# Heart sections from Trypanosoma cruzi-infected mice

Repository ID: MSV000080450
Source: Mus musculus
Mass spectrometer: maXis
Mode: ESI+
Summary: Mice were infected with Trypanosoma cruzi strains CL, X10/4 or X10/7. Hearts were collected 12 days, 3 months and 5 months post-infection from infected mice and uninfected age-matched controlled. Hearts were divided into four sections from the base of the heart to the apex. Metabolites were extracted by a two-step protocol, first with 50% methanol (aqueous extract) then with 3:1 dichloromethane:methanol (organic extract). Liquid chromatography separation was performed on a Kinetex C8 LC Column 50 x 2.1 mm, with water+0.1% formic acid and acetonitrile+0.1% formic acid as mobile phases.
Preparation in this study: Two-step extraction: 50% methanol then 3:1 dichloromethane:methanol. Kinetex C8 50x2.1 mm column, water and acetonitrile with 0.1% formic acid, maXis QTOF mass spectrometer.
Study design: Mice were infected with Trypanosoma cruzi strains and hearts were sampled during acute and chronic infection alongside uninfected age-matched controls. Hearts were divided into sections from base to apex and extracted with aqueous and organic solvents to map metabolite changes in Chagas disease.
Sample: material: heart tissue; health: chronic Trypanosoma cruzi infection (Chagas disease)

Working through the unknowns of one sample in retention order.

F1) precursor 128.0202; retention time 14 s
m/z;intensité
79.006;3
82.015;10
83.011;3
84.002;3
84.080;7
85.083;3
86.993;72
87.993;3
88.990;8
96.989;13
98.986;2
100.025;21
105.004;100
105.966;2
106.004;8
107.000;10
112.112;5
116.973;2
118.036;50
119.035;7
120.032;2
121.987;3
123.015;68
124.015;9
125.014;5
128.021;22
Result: Likely magnesium adduct ion: MgC3H6NO3+. This scan alone may not settle the call. Estimated probability 0.71.

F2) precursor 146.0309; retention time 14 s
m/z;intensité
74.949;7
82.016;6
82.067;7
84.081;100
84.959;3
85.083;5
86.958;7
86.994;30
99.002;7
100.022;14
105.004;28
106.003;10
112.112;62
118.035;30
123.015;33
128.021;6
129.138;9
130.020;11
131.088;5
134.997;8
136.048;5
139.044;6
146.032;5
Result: Mass differences fit CO to 118.035.

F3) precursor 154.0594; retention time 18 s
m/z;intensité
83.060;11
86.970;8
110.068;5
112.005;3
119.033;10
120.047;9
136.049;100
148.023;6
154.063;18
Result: C4H9N3NaO2+; most likely C4H9N3O2 as [M+Na]+. No structure assigned. This scan alone may not settle the call. Estimated probability 0.80.
Ranked candidates for C4H9N3O2 [M+Na]+: 0.20 Creatine, CN(CC(=O)O)C(=N)N; 0.04 2-carbamimidamidopropanoic acid, CC(NC(=N)N)C(=O)O; 0.76 not listed
Annotated peaks: 83.060 C4H7N2+ (loss of H2NNaO2); 110.068 C3H9N3Na+ (loss of CO2); 136.049 C4H7N3NaO+ (loss of H2O)
